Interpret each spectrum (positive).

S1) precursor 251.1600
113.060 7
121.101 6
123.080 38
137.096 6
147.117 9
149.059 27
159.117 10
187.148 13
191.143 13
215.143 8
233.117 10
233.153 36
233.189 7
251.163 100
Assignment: No confident formula. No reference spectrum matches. Retention time: 430 s.

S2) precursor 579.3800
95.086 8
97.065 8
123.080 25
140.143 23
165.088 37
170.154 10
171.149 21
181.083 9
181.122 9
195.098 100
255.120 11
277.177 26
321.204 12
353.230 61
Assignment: Small ions: 140.143 C9H18N+, 95.086 C7H11+. No confident formula. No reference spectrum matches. Retention time: 399 s.

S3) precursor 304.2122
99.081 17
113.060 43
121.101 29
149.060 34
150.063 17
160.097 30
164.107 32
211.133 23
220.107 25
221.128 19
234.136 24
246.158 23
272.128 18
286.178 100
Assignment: Small ions: 99.081 C6H11O+. Tentative formulas, best first: C15H30NO5+ 0.13. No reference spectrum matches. Retention time: 412 s.

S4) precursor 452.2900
95.085 7 C7H11+
97.065 9 C6H9O+
99.080 7 C6H11O+
102.128 15 C6H16N+
123.080 10 C8H11O+
123.117 15 C9H15+
140.143 32 C9H18N+
208.168 7
210.185 51 C13H24NO+
226.180 35 C13H24NO2+
227.211 40 C13H27N2O+
291.194 12 C18H27O3+
388.258 11 C22H34N3O3+ (loss of C5H4)
389.262 100
Assignment: Best ion formula, uncertain: C27H38N3O3+. A better scan would help confirm this. Retention time: 415 s.

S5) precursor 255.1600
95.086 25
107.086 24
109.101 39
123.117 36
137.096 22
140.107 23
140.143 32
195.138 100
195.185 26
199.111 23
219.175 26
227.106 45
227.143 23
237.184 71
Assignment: Best ion formula, uncertain: C14H23O4+. Another ion of the same compound would help confirm this. Retention time: 428 s.

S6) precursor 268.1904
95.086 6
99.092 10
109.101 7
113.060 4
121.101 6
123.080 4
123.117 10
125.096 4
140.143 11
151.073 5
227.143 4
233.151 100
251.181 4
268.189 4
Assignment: The ion is C15H26NO3+. A better scan would help confirm this. Retention time: 423 s.

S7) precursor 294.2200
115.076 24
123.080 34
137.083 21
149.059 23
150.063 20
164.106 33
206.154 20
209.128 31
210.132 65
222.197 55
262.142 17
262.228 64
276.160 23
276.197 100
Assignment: Small ions: 115.076 C6H11O2+. No confident formula. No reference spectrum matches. Retention time: 401 s.

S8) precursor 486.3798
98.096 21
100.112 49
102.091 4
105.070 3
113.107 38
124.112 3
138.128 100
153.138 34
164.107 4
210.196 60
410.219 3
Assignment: Small ions: 153.138 C9H17N2+, 138.128 C9H16N+, 113.107 C6H13N2+, 100.112 C6H14N+, 98.096 C6H12N+. No confident formula. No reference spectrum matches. Retention time: 430 s.

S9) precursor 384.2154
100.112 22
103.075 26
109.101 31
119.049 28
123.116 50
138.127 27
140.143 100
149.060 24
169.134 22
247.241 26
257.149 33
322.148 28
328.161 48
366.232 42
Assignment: Small ions: 169.134 C9H17N2O+, 140.143 C9H18N+, 138.127 C9H16N+, 123.116 C9H15+, 109.101 C8H13+, 100.112 C6H14N+. No confident formula. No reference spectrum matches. Retention time: 435 s.

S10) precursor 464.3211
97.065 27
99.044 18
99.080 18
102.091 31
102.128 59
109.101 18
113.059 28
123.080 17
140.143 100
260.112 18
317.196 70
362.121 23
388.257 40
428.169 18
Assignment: Small ions: 140.143 C9H18N+, 109.101 C8H13+, 102.128 C6H16N+. No confident formula. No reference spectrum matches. Retention time: 432 s.

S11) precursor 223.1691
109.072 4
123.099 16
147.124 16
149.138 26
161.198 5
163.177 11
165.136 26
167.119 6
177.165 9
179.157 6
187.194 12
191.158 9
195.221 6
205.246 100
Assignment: The ion is C14H23O2+. A better scan would help confirm this. Some main peaks are unassigned, so the spectrum may be mixed. Retention time: 406 s.

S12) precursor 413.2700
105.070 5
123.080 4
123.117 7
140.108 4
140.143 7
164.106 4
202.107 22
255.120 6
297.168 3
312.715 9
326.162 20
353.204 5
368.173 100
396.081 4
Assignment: Small ions: 140.143 C9H18N+, 123.117 C9H15+, 105.070 C8H9+. No confident formula. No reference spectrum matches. Retention time: 434 s.

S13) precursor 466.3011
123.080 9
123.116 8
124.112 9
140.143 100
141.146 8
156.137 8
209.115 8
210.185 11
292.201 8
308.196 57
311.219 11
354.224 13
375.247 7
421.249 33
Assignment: Small ions: 140.143 C9H18N+, 124.112 C8H14N+, 123.116 C9H15+. No confident formula. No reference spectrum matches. Retention time: 436 s.

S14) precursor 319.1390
109.101 13 C8H13+
123.080 29 C8H11O+
123.117 13 C9H15+
149.059 71 C9H9O2+
157.049 100 C7H9O4+
179.107 12 C11H15O2+
185.044 15 C8H9O5+
203.094 14
226.217 20
261.146 13
277.192 30
301.144 12
301.178 38
301.215 12
Assignment: Likely Acetyltriethyl citrate, CCOC(=O)CC(CC(=O)OCC)(OC(C)=O)C(=O)OCC (C14H22O8, [M+H]+). Retention time: 421 s.
Ranked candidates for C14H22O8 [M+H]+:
- Acetyltriethyl citrate, CCOC(=O)CC(CC(=O)OCC)(OC(C)=O)C(=O)OCC: 77%
- none of these: 23%

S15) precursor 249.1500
127.075 17 C7H11O2+
135.080 26 C9H11O+
149.060 36 C9H9O2+
175.112 12 C12H15O+ (loss of C3H6O2)
175.148 13 C13H19+ (loss of C2H2O3)
177.091 25 C11H13O2+ (loss of C4H8O)
179.070 32 C10H11O3+ (loss of C5H10)
189.127 11 C13H17O+ (loss of C2H4O2)
203.106 10 C13H15O2+ (loss of C2H6O)
203.143 42 C14H19O+ (loss of CH2O2)
231.102 15
231.138 23 C15H19O2+ (loss of H2O)
231.174 16
249.148 100 C15H21O3+ precursor
Assignment: Ion C15H21O3+, likely [M+H]+ of C15H20O3; structure open. Retention time: 422 s.

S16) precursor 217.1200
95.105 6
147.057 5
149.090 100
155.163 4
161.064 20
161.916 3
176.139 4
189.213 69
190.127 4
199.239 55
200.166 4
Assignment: Best ion formula, uncertain: C14H17O2+. A better scan would help confirm this. Some main peaks are unassigned, so the spectrum may be mixed. Retention time: 403 s.

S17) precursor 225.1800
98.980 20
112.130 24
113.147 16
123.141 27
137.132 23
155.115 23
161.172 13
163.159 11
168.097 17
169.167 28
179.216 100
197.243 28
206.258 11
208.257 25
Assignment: No confident formula. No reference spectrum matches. Retention time: 451 s.

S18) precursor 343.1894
98.984 20 H4O4P+
123.081 15 C8H11O+
140.143 78
143.010 40 C2H8O5P+
149.060 54 C9H9O2+
195.138 100 C12H19O2+
205.086 22
221.081 52
240.231 17
243.098 26 C8H20O6P+
269.135 16
273.125 17 C13H22O4P+ (loss of CH10O3)
281.172 30
325.143 45
Assignment: Best ion formula, uncertain: C14H32O7P+. A better scan would help confirm this. Retention time: 427 s.

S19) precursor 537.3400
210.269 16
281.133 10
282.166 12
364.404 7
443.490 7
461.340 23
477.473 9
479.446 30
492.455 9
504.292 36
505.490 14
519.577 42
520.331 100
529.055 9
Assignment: Reads as siloxane background ion. A better scan would help confirm this. Retention time: 408 s.

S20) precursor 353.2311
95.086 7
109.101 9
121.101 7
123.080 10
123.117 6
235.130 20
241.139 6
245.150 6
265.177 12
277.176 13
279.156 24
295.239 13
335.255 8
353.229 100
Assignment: Small ions: 123.117 C9H15+, 121.101 C9H13+, 109.101 C8H13+, 95.086 C7H11+. No confident formula. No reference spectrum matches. Retention time: 446 s.

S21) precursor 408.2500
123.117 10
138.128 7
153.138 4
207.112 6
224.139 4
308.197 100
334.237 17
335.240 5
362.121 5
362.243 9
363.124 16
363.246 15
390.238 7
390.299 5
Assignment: Small ions: 138.128 C9H16N+, 123.117 C9H15+. Tentative formulas, best first: C21H34N3O5+ 0.12. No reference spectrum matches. Retention time: 439 s.

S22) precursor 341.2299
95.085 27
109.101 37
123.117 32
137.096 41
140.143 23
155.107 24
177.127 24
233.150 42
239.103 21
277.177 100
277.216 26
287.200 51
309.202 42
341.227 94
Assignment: Mass differences fit 3 H2O to 287.200, CH2O2 + H2O to 277.216. Small ions: 140.143 C9H18N+, 123.117 C9H15+, 109.101 C8H13+, 95.085 C7H11+. No confident formula. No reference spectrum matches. Retention time: 447 s.

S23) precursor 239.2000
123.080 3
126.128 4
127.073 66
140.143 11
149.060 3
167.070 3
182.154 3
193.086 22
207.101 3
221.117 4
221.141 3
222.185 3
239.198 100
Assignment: No confident formula. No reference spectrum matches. Retention time: 419 s.

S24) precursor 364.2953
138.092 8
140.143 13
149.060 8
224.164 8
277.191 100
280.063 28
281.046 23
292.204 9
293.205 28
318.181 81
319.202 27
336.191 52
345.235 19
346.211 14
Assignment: Small ions: 140.143 C9H18N+, 138.092 C8H12NO+. No confident formula. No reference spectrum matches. Retention time: 429 s.

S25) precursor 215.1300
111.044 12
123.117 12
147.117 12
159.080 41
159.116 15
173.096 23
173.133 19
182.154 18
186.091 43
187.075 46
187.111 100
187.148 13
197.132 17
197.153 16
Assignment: Small ions: 173.133 C13H17+, 159.116 C12H15+, 147.117 C11H15+, 123.117 C9H15+. No confident formula. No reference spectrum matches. Retention time: 407 s.

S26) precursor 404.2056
105.070 17 C8H9+
121.065 7 C8H9O+
121.102 6 C9H13+
140.107 19 C8H14NO+
140.143 6 C9H18N+
149.059 13 C9H9O2+
194.077 5
205.122 10 C13H17O2+
233.117 100 C14H17O3+
265.098 5
268.018 5
327.679 5
359.281 8
404.210 13 C22H30NO6+ precursor
Assignment: Best ion formula, uncertain: C22H30NO6+. Retention time: 445 s.

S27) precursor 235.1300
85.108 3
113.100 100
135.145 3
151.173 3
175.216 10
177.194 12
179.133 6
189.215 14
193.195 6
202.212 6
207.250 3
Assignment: The ion is C12H20NaO3+. Another ion of the same compound would help confirm this. Some main peaks are unassigned, so the spectrum may be mixed. Retention time: 420 s.

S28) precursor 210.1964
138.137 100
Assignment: The ion is C12H24N3+. A better scan would help confirm this. Some main peaks are unassigned, so the spectrum may be mixed. Retention time: 416 s.

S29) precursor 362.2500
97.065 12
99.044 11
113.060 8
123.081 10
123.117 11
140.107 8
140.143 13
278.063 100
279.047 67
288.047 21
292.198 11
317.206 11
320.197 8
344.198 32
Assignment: Best ion formula, uncertain: C18H36NO6+. This spectrum alone may not be enough to confirm it. Retention time: 400 s.

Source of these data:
Species: Homo sapiens
Acquired on: LTQ Orbitrap Velos
Sample: material: primary human airway epithelial cells; method: lipidomics LC-MS/MS positive mode, HSS T3 column, LTQ Orbitrap Velos; treatment: mock infection; time: 12 h
Project: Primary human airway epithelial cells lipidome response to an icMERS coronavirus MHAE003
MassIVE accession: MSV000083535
